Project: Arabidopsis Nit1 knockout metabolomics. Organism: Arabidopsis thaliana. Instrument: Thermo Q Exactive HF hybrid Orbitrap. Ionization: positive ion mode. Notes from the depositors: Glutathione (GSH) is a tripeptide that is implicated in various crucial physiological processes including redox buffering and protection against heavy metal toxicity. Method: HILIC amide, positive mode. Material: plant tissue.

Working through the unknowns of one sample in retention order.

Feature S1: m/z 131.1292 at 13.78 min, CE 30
(60.0559 318)  (72.0808 1000)(C4H10N+ loss of CH5N3)  (74.8784 147)  (85.0478 802)  (114.1027 160)(C5H12N3+ loss of NH3)  (118.0296 118)  (131.1287 231)(C5H15N4+ (precursor))
Annotation: [M+H]+ of C5H14N4; best candidate, uncertain: Agmatine, N=C(N)NCCCCN. Likely class: Organonitrogen compounds.
Candidates for C5H14N4 [M+H]+, with the chance of each: Agmatine, N=C(N)NCCCCN 0.68 | something else 0.32

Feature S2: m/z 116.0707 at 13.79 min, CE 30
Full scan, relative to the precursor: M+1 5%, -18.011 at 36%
(70.0653 1000)(C4H8N+ loss of CH2O2)  (116.0707 252)(C5H10NO2+ (precursor))
Annotation: Ion C5H10NO2+, likely [M+H]+ of C5H9NO2; structure open. This scan alone may not settle the call.
Candidates for C5H9NO2 [M+H]+, with the chance of each: Proline, O=C(O)C1CCCN1 0.32 | something else 0.68

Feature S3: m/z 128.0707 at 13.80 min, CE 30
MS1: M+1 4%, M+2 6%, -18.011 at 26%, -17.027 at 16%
(77.5189 120)  (82.0653 520)(C5H8N+ loss of CH2O2)  (95.4693 121)  (110.0604 145)(C6H8NO+ loss of H2O)  (128.0702 1000)(C6H10NO2+ (precursor))
Annotation: Composition C6H10NO2+; not identified further. This scan alone may not settle the call.

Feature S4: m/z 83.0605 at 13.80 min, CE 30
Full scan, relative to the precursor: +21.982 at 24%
(50.9964 29)  (55.0545 65)  (56.0498 114)(C3H6N+ loss of HCN)  (83.0604 1000)(C4H7N2+ (precursor))
Annotation: Ion C4H7N2+, likely [M+H]+ of C4H6N2; structure open.
Candidates for C4H6N2 [M+H]+, with the chance of each: Fomepizole, Cc1cn[nH]c1 0.22 | something else 0.78

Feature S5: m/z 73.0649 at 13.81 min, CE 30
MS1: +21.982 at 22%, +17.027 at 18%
(55.0546 1000)(C4H7+ loss of H2O)  (73.0648 307)(C4H9O+ (precursor))
Annotation: Ion C4H9O+, likely [M+H]+ of C4H8O; structure open. This scan alone may not settle the call.
Candidates for C4H8O [M+H]+, with the chance of each: Butanal, CCCC=O 0.16 | 2-methylpropanal, CC(C)C=O 0.08 | Butanone, CCC(C)=O 0.06 | Cyclobutanol, OC1CCC1 0.05 | Tetrahydrofuran, C1CCOC1 0.03 | something else 0.62

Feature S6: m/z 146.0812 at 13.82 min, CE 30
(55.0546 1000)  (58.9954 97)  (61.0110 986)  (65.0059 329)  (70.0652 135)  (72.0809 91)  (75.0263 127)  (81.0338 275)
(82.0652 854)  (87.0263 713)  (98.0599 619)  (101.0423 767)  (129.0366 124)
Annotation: [M+H]+ of C6H11NO3; a weak lead is N-Isobutyrylglycine, CC(C)C(=O)NCC(=O)O or something close to it. The spectrum may be mixed.

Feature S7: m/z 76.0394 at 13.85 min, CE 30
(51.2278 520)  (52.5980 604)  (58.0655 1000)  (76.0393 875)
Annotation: Composition C2H6NO2+; not identified further. This scan alone may not settle the call. Much of the strong signal is not assigned to this ion.

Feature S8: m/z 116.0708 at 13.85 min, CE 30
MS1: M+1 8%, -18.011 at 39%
(70.0653 1000)(C4H8N+ loss of CH2O2)  (116.0709 256)(C5H10NO2+ (precursor))
Annotation: Ion C5H10NO2+, likely [M+H]+ of C5H9NO2; structure open. This scan alone may not settle the call.
Candidates for C5H9NO2 [M+H]+, with the chance of each: Proline, O=C(O)C1CCCN1 0.35 | something else 0.65

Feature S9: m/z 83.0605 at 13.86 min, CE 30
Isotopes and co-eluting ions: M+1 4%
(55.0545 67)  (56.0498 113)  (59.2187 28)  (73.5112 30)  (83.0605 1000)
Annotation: Ion C4H7N2+, likely [M+H]+ of C4H6N2; structure open.

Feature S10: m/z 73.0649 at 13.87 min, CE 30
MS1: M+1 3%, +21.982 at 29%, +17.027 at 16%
(55.0546 1000)(C4H7+ loss of H2O)  (73.0649 247)(C4H9O+ (precursor))
Annotation: Composition C4H9O+; not identified further. This scan alone may not settle the call.
Candidates for C4H8O [M+H]+, with the chance of each: 2-methylpropanal, CC(C)C=O 0.13 | Butanone, CCC(C)=O 0.07 | Butanal, CCCC=O 0.03 | something else 0.77

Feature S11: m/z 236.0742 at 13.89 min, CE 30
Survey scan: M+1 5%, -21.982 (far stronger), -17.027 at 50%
(52.0233 64)  (84.9934 65)  (101.1333 65)  (141.0006 246)(C6H5O2S+ loss of C6H9N)  (173.8159 77)  (206.7746 61)  (219.0475 1000)(C12H11O2S+ loss of NH3)  (220.1056 206)
(225.0945 67)
Annotation: [M+NH4]+ of C12H10O2S; best candidate, uncertain: Diphenylsulfone, O=S(=O)(c1ccccc1)c1ccccc1. This scan alone may not settle the call.
Candidates for C12H10O2S [M+NH4]+, with the chance of each: Diphenylsulfone, O=S(=O)(c1ccccc1)c1ccccc1 0.69 | something else 0.31

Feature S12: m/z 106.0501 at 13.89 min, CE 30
(60.0447 1000)(C2H6NO+ loss of CH2O2)  (64.9273 213)  (88.0394 156)(C3H6NO2+ loss of H2O)
Annotation: [M+H]+ of C3H7NO3; best candidate, uncertain: SERINE, NC(CO)C(=O)O. Likely class: Carboxylic acids and derivatives.
Candidates for C3H7NO3 [M+H]+, with the chance of each: SERINE, NC(CO)C(=O)O 0.62 | something else 0.38

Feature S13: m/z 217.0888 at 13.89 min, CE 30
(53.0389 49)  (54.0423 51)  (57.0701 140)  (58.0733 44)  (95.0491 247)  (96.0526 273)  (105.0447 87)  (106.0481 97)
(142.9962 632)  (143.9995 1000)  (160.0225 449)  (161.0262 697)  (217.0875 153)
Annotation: Reads as magnesium adduct ion (MgC4H16N3O4Na+).

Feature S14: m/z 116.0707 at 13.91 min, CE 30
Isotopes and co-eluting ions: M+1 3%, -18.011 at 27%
(70.0653 1000)(C4H8N+ loss of CH2O2)  (116.0708 216)(C5H10NO2+ (precursor))
Annotation: Ion C5H10NO2+, likely [M+H]+ of C5H9NO2; structure open. Likely class: Carboxylic acids and derivatives. This scan alone may not settle the call.
Candidates for C5H9NO2 [M+H]+, with the chance of each: Proline, O=C(O)C1CCCN1 0.32 | something else 0.68

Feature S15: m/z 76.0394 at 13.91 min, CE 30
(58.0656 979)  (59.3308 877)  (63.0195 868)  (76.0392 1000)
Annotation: Composition C2H6NO2+; not identified further. This scan alone may not settle the call. Much of the strong signal is not assigned to this ion.

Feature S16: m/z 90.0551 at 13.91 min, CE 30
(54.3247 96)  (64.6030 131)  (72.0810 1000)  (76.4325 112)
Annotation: Composition C3H8NO2+; not identified further. This scan alone may not settle the call. Much of the strong signal is not assigned to this ion.

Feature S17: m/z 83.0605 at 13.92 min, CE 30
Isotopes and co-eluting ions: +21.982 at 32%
(55.0544 49)  (56.0498 111)(C3H6N+ loss of HCN)  (83.0604 1000)(C4H7N2+ (precursor))
Annotation: Ion C4H7N2+, likely [M+H]+ of C4H6N2; structure open.
Candidates for C4H6N2 [M+H]+, with the chance of each: Fomepizole, Cc1cn[nH]c1 0.10 | 4-methylimidazole, Cc1cnc[nH]1 0.05 | N-methylpyrazole, Cn1cccn1 0.04 | 5-methyl-1H-pyrazole, Cc1ccn[nH]1 0.03 | 1-Methylimidazole, Cn1ccnc1 0.03 | something else 0.75

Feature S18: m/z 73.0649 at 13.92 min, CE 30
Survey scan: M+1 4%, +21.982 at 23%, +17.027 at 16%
(55.0546 1000)(C4H7+ loss of H2O)  (73.0648 215)(C4H9O+ (precursor))
Annotation: Composition C4H9O+; not identified further.
Candidates for C4H8O [M+H]+, with the chance of each: 2-methylpropanal, CC(C)C=O 0.14 | Butanone, CCC(C)=O 0.08 | Butanal, CCCC=O 0.04 | something else 0.74

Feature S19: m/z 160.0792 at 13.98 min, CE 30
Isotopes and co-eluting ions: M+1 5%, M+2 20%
(53.0390 260)(C4H5+ loss of C3H9NOS)  (61.0108 98)(C2H5S+ loss of C5H9NO)  (65.0058 154)(CH5OS+ loss of C6H9N)  (67.0544 221)(C5H7+ loss of C2H7NOS)  (69.0700 249)(C5H9+ loss of C2H5NOS)  (70.0653 52)(C4H8N+ loss of C3H6OS)  (77.0385 90)(C6H5+ loss of CH9NOS)  (79.0545 86)(C6H7+ loss of CH7NOS)
(95.0492 1000)(C6H7O+ loss of CH7NS)  (96.0808 683)(C6H10N+ loss of CH4OS)  (105.0448 389)  (115.0576 146)(C6H11S+ loss of CH3NO)  (142.9961 624)  (160.0791 520)(C7H14NOS+ (precursor))
Annotation: [M+H]+ of C7H13NOS; best candidate, uncertain: 6-methylsulfinylhexanenitrile, C[S+]([O-])CCCCCC#N.
Candidates for C7H13NOS [M+H]+, with the chance of each: 6-methylsulfinylhexanenitrile, C[S+]([O-])CCCCCC#N 0.52 | 6-(methylthio)hexanenitrile oxide, CSCCCCCC#[N+][O-] 0.07 | something else 0.41

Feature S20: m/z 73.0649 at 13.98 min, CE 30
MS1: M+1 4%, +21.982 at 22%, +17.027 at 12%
(55.0546 1000)(C4H7+ loss of H2O)  (73.0649 242)(C4H9O+ (precursor))
Annotation: Ion C4H9O+, likely [M+H]+ of C4H8O; structure open. Likely class: Organooxygen compounds.
Candidates for C4H8O [M+H]+, with the chance of each: Butanone, CCC(C)=O 0.47 | 2-methylpropanal, CC(C)C=O 0.11 | something else 0.42

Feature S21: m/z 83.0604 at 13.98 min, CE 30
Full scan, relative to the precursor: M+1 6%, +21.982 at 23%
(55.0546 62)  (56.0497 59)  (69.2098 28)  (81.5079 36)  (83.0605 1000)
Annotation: Ion C4H7N2+, likely [M+H]+ of C4H6N2; structure open.

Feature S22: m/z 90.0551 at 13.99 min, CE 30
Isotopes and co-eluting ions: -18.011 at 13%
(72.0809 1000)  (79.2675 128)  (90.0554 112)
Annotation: Composition C3H8NO2+; not identified further. This scan alone may not settle the call. Much of the strong signal is not assigned to this ion.
